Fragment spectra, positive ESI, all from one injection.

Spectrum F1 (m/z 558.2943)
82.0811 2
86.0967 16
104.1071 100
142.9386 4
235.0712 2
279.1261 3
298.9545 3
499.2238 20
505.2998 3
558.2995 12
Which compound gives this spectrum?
Tentatively the lipid LPC 18:2 (C26H50NO7P, [M+K]+). Estimated probability 0.58. Observed at 339 s.
Assigned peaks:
- 558.2995 C26H50KNO7P+ precursor
- 499.2238 C23H41KO7P+ loss of C3H9N
- 104.1071 C5H14NO+
- 86.0967 C5H12N+

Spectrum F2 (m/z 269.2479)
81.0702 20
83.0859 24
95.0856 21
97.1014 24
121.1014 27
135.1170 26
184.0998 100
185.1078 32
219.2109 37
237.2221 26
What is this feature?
Composition C17H33O2+; not identified further. Likely class: Fatty Acyls. Estimated probability 1.00. Observed at 426 s.
Assigned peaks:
- 237.2221 C16H29O+ loss of CH4O
- 219.2109 C16H27+ loss of CH6O2
- 135.1170 C10H15+ loss of C7H18O2
- 121.1014 C9H13+ loss of C8H20O2
- 97.1014 C7H13+ loss of C10H20O2
- 95.0856 C7H11+ loss of C10H22O2
- 83.0859 C6H11+ loss of C11H22O2
- 81.0702 C6H9+ loss of C11H24O2

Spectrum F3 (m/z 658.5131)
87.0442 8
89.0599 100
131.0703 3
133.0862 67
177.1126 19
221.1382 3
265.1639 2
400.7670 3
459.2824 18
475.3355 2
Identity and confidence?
C33H72NO11+; most likely C33H68O11 as [M+NH4]+. No structure assigned. Likely class: Organooxygen compounds. Estimated probability 0.78. Observed at 427 s.
Possible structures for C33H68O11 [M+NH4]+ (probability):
- C13-Alcohol-10-ethoxylate, CCCCCCCCCCCCCOCCOCCOCCOCCOCCOCCOCCOCCOCCOCCO, p=23%
- CCCCCCCCCCCC(C)OCCOCCOCCOCCOCCOCCOCCOCCOCCOCCO, p=20%
- CC(C)CCCCCCCCCCOCCOCCOCCOCCOCCOCCOCCOCCOCCOCCO, p=5%
- other, p=52%
Assigned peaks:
- 459.2824 C20H43O11+ loss of C13H29N
- 177.1126 C8H17O4+
- 133.0862 C6H13O3+
- 89.0599 C4H9O2+
- 87.0442 C4H7O2+

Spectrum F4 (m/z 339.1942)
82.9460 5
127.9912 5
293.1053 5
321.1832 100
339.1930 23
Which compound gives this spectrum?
Tentative composition C20H28NaO3+. Estimated probability 0.54. Observed at 341 s.
Possible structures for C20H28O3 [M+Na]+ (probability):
- CC(C)(O)c1ccc2c(c1)CCC1C(C)(C(=O)O)CCCC21C, p=44%
- other, p=56%
Assigned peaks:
- 339.1930 C20H28NaO3+ precursor
- 321.1832 C20H26NaO2+ loss of H2O

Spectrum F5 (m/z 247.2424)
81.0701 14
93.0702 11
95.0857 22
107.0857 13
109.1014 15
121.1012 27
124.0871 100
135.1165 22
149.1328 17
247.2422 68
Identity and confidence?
Composition C18H31+; not identified further. Estimated probability 1.00. Observed at 410 s.
Possible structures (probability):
- octadeca-7,9,12-trien-6-ol, CCCCCC=CCC=CC=CC(O)CCCCC as [M+H-H2O]+, p=16%
- octadeca-9,12,15-trien-8-ol, CCC=CCC=CCC=CC(O)CCCCCCC as [M+H-H2O]+, p=8%
- octadeca-3,6,9,12-tetraene, CCC=CCC=CCC=CCC=CCCCCC as [M+H]+, p=6%
- other, p=70%
Assigned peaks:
- 247.2422 C18H31+ precursor
- 149.1328 C11H17+ loss of C7H14
- 135.1165 C10H15+ loss of C8H16
- 121.1012 C9H13+ loss of C9H18
- 109.1014 C8H13+ loss of C10H18
- 107.0857 C8H11+ loss of C10H20
- 95.0857 C7H11+ loss of C11H20
- 93.0702 C7H9+ loss of C11H22
- 81.0701 C6H9+ loss of C12H22

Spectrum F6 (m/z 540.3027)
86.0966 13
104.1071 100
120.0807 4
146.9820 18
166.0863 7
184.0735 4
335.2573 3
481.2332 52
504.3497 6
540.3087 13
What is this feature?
Fragments with one fitting formula: 104.1071 C5H14NO+, 86.0966 C5H12N+. Often a marker: 104.1071 (choline); isomers are possible. Observed at 321 s.

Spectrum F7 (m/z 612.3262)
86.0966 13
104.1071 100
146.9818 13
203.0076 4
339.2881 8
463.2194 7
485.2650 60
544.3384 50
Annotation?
Tentative formulas, best first: C31H47N3NaO8+ (80% of fragment height). Fragments with one fitting formula: 104.1071 C5H14NO+, 86.0966 C5H12N+. Often a marker: 104.1071 (choline); isomers are possible. Observed at 370 s.

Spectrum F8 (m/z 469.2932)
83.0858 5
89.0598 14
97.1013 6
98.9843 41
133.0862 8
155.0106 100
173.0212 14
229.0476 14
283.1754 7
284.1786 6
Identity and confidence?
Probably LPG O-16:1, C22H45O8P, as [M+H]+. Estimated probability 0.90. Observed at 406 s.
Assigned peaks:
- 229.0476 C6H14O7P+
- 173.0212 C3H10O6P+
- 155.0106 C3H8O5P+
- 133.0862 C6H13O3+
- 98.9843 H4O4P+
- 97.1013 C7H13+
- 89.0598 C4H9O2+
- 83.0858 C6H11+

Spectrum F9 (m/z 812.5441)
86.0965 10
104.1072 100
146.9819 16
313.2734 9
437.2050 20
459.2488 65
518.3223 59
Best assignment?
Fragments with one fitting formula: 104.1072 C5H14NO+, 86.0965 C5H12N+. Often a marker: 104.1072 (choline); isomers are possible. Observed at 356 s.

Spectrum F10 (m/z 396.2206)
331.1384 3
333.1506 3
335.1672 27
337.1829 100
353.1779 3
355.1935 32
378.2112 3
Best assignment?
Tentative formulas, best first: C21H34NO4S+ (77% of fragment height). Top candidate: [M+H]+ of C21H33NO4S. If C21H34NO4S+: peaks explained: 355.1935 C19H31O4S+, 337.1829 C19H29O3S+, 335.1672 C19H27O3S+. Observed at 411 s.

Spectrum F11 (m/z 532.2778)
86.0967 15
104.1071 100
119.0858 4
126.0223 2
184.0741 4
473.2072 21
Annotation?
Fragments with one fitting formula: 104.1071 C5H14NO+, 86.0967 C5H12N+. Often a marker: 104.1071 (choline); isomers are possible. Observed at 321 s.

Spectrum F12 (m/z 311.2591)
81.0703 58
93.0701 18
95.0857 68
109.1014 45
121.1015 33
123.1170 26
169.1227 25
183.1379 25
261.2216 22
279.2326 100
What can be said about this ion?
Probably FA 18:2;O methyl ester, C19H34O3, as [M+H]+. Estimated probability 0.80. Observed at 446 s.
Assigned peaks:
- 279.2326 C18H31O2+ loss of CH4O
- 261.2216 C18H29O+ loss of CH6O2
- 183.1379 C11H19O2+ loss of C8H16O
- 169.1227 C10H17O2+ loss of C9H18O
- 123.1170 C9H15+ loss of C10H20O3
- 121.1015 C9H13+ loss of C10H22O3
- 109.1014 C8H13+
- 95.0857 C7H11+
- 93.0701 C7H9+
- 81.0703 C6H9+

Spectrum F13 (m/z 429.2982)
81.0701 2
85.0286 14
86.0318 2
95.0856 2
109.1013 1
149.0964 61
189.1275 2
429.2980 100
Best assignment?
Likely Methyl Deoxycholate, COC(=O)CCC(C)C1CCC2C3CCC4CC(O)CCC4(C)C3CC(O)C12C or a close isomer (C25H42O4, [M+Na]+). Likely class: Steroids and steroid derivatives. This ion alone may not settle the call. Estimated probability 0.73. Observed at 404 s.
Assigned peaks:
- 429.2980 C25H42NaO4+ precursor
- 149.0964 C10H13O+
- 85.0286 C4H5O2+

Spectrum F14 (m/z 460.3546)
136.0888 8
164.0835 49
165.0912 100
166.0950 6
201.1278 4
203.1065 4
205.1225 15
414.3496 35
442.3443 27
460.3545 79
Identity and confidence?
Tentative formulas, best first: C27H46N3O3+ (93% of fragment height); C25H51NO4P+ (93% of fragment height). Top candidate: [M+H]+ of C27H45N3O3. If C27H46N3O3+: peaks explained: 442.3443 C27H44N3O2+, 414.3496 C26H44N3O+, 205.1225 C13H17O2+, 165.0912 C10H13O2+. Precursor loses H2O to 442.3443, CH2O2 to 414.3496. Observed at 462 s.

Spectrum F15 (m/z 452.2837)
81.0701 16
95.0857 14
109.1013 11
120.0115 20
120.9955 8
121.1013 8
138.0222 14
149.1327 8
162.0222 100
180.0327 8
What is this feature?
Tentatively CC(=O)NC(CS(=O)CC=C(C)CCC=C(C)CCC=C(C)CCC=C(C)C)C(=O)O (C25H41NO4S, [M+H]+). Estimated probability 0.52. Observed at 387 s.
Possible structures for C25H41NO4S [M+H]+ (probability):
- CC(=O)NC(CS(=O)CC=C(C)CCC=C(C)CCC=C(C)CCC=C(C)C)C(=O)O, p=52%
- other, p=48%
Assigned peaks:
- 180.0327 C5H10NO4S+
- 162.0222 C5H8NO3S+
- 149.1327 C11H17+
- 138.0222 C3H8NO3S+
- 121.1013 C9H13+
- 120.9955 C3H5O3S+
- 120.0115 C3H6NO2S+
- 109.1013 C8H13+
- 95.0857 C7H11+
- 81.0701 C6H9+

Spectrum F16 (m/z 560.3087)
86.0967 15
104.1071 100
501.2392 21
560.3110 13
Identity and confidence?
Probably LPC 18:1, C26H52NO7P, as [M+K]+. Estimated probability 0.89. Observed at 367 s.
Assigned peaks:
- 560.3110 C26H52KNO7P+ precursor
- 501.2392 C23H43KO7P+ loss of C3H9N
- 104.1071 C5H14NO+
- 86.0967 C5H12N+

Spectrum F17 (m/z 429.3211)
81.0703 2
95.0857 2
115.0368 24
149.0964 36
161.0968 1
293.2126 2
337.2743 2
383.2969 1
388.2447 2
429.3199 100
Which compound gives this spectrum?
C22H46NaO6+; most likely C22H46O6 as [M+Na]+. No structure assigned. Estimated probability 0.72. Observed at 392 s.
Assigned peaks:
- 429.3199 C22H46NaO6+ precursor
- 337.2743 C21H37O3+ loss of CH9NaO3
- 149.0964 C10H13O+
- 115.0368 C3H8NaO3+
- 95.0857 C7H11+
- 81.0703 C6H9+

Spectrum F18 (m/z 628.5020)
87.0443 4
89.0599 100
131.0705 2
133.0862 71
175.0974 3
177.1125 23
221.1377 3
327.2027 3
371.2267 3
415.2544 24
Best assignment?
Tentatively CCCCCCCCCCCCCCOCCOCCOCCOCCOCCOCCOCCOCCOCCO or a related isomer (C32H66O10, [M+NH4]+). Likely class: Organooxygen compounds. Estimated probability 0.66. Observed at 443 s.
Possible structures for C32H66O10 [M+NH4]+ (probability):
- CCCCCCCCCCCCCCOCCOCCOCCOCCOCCOCCOCCOCCOCCO, p=66%
- other, p=34%
Assigned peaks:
- 415.2544 C18H39O10+
- 177.1125 C8H17O4+
- 133.0862 C6H13O3+
- 89.0599 C4H9O2+
- 87.0443 C4H7O2+

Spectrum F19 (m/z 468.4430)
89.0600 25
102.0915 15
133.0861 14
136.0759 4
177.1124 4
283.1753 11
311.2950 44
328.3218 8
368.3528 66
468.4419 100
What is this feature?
Tentatively CCCCCCCCCCCCCCCCCC(=O)OCCN1C(C)(C)CC(O)CC1(C)C or a related isomer (C29H57NO3, [M+H]+). Estimated probability 0.68. Observed at 418 s.
Possible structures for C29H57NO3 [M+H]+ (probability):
- CCCCCCCCCCCCCCCCCC(=O)OCCN1C(C)(C)CC(O)CC1(C)C, p=68%
- other, p=32%
Assigned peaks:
- 468.4419 C29H58NO3+ precursor
- 368.3528 C23H46NO2+ loss of C6H12O
- 328.3218 C20H42NO2+ loss of C9H16O
- 311.2950 C20H39O2+ loss of C9H19NO
- 136.0759 C8H10NO+
- 102.0915 C5H12NO+

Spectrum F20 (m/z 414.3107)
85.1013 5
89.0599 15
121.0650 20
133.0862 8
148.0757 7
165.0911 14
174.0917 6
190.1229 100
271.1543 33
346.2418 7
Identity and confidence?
Fragments with one fitting formula: 133.0862 C6H13O3+, 121.0650 C8H9O+, 89.0599 C4H9O2+, 85.1013 C6H13+. Observed at 406 s.

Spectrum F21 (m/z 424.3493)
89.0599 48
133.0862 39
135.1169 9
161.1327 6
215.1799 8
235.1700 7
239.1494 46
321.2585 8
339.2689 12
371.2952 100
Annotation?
Fragments with one fitting formula: 161.1327 C12H17+, 135.1169 C10H15+, 133.0862 C6H13O3+, 89.0599 C4H9O2+. Often a marker: 133.0862 (polyethylene glycol unit), 89.0599 (polyethylene glycol unit); isomers are possible. Observed at 407 s.

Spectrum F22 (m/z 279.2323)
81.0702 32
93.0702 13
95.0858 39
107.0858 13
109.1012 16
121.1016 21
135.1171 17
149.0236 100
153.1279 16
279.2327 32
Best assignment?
Composition C18H31O2+; not identified further. Likely class: Fatty Acyls. Estimated probability 1.00. Observed at 405 s.
Assigned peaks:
- 279.2327 C18H31O2+ precursor
- 153.1279 C10H17O+ loss of C8H14O
- 135.1171 C10H15+ loss of C8H16O2
- 121.1016 C9H13+ loss of C9H18O2
- 109.1012 C8H13+ loss of C10H18O2
- 107.0858 C8H11+ loss of C10H20O2
- 95.0858 C7H11+ loss of C11H20O2
- 93.0702 C7H9+ loss of C11H22O2
- 81.0702 C6H9+ loss of C12H22O2

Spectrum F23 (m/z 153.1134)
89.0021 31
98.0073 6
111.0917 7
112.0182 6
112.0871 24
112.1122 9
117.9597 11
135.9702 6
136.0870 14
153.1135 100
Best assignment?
Composition C7H13N4+; not identified further. Observed at 502 s.

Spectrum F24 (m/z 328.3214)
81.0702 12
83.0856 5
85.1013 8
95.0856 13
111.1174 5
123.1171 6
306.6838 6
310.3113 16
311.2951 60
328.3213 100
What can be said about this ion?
Likely NAE 18:0, CCCCCCCCCCCCCCCCCC(=O)NCCO or a close isomer (C20H41NO2, [M+H]+). Likely class: Organonitrogen compounds. Estimated probability 0.80. Observed at 457 s.
Possible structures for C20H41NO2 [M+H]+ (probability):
- NAE 18:0, CCCCCCCCCCCCCCCCCC(=O)NCCO, p=80%
- other, p=20%
Assigned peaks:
- 328.3213 C20H42NO2+ precursor
- 311.2951 C20H39O2+ loss of NH3
- 310.3113 C20H40NO+ loss of H2O
- 123.1171 C9H15+
- 111.1174 C8H15+
- 95.0856 C7H11+
- 85.1013 C6H13+
- 83.0856 C6H11+
- 81.0702 C6H9+

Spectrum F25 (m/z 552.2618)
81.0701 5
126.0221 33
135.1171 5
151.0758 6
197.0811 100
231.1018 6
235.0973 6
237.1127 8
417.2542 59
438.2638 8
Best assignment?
Tentative formulas, best first: C28H42NO8S+ (100% of fragment height). Fragments with one fitting formula: 135.1171 C10H15+, 81.0701 C6H9+. Observed at 324 s.

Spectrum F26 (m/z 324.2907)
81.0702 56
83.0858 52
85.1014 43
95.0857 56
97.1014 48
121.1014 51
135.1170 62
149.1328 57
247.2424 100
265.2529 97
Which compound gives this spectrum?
Tentative composition C20H38NO2+. Estimated probability 0.89. Observed at 410 s.
Assigned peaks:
- 265.2529 C18H33O+ loss of C2H5NO
- 247.2424 C18H31+ loss of C2H7NO2
- 149.1328 C11H17+ loss of C9H21NO2
- 135.1170 C10H15+ loss of C10H23NO2
- 121.1014 C9H13+
- 97.1014 C7H13+
- 95.0857 C7H11+
- 85.1014 C6H13+
- 83.0858 C6H11+
- 81.0702 C6H9+

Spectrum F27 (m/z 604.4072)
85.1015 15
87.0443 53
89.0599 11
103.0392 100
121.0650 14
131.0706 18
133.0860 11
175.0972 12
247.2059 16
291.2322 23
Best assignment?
Tentatively CCCCCCCCCc1ccc(OCCOCCOCCOCCOCCOCCOCCOCC(=O)O)cc1 or a related isomer (C31H54O10, [M+NH4]+). Likely class: Phenol ethers. Estimated probability 0.52. Observed at 401 s.
Possible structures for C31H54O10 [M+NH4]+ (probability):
- CCCCCCCCCc1ccc(OCCOCCOCCOCCOCCOCCOCCOCC(=O)O)cc1, p=39%
- CCC(C)CCC(CC)c1ccc(OCCOCCOCCOCCOCCOCCOCCOCC(=O)O)cc1, p=5%
- CCCCCCC(C)(C)c1ccc(OCCOCCOCCOCCOCCOCCOCCOCC(=O)O)cc1 (in silico), p=3%
- other, p=53%
Assigned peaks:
- 291.2322 C19H31O2+
- 247.2059 C17H27O+
- 175.0972 C8H15O4+
- 133.0860 C6H13O3+
- 131.0706 C6H11O3+
- 121.0650 C8H9O+
- 103.0392 C4H7O3+
- 89.0599 C4H9O2+
- 87.0443 C4H7O2+
- 85.1015 C6H13+

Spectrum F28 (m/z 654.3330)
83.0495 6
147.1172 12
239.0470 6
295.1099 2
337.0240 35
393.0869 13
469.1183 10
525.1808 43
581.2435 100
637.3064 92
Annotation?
Tentatively CC(C)(C)c1ccc(OP2(=O)OCC3(CO2)COP(=O)(Oc2ccc(C(C)(C)C)cc2C(C)(C)C)OC3)c(C(C)(C)C)c1 (C33H50O8P2, [M+NH4]+). Likely class: Organic phosphoric acids and derivatives. Estimated probability 0.66. Observed at 450 s.
Possible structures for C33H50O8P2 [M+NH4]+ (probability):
- CC(C)(C)c1ccc(OP2(=O)OCC3(CO2)COP(=O)(Oc2ccc(C(C)(C)C)cc2C(C)(C)C)OC3)c(C(C)(C)C)c1, p=66%
- other, p=34%
Assigned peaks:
- 637.3064 C33H51O8P2+ loss of NH3
- 581.2435 C29H43O8P2+ loss of C4H11N
- 525.1808 C25H35O8P2+ loss of C8H19N
- 469.1183 C21H27O8P2+ loss of C12H27N
- 393.0869 C15H23O8P2+
- 337.0240 C11H15O8P2+
- 239.0470 C11H12O4P+
- 147.1172 C11H15+
- 83.0495 C5H7O+

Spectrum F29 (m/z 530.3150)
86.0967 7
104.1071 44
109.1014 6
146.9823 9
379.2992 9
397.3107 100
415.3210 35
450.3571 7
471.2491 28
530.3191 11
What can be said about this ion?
Fragments with one fitting formula: 109.1014 C8H13+, 104.1071 C5H14NO+, 86.0967 C5H12N+. Often a marker: 104.1071 (choline); isomers are possible. Observed at 340 s.

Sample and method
Sample origin: Mus musculus
Mass spectrometer: Q Exactive
Study design: Fecal metabolomics of mice in four groups combining bile salt hydrolase status (BSH+ or BSH-) with air or intermittent hypoxia exposure. The study asks how hypoxia and bile salt hydrolase activity change the fecal bile acid and metabolite profile.
Run details: material: feces
Study: IHCair BSH mouse fecal QE
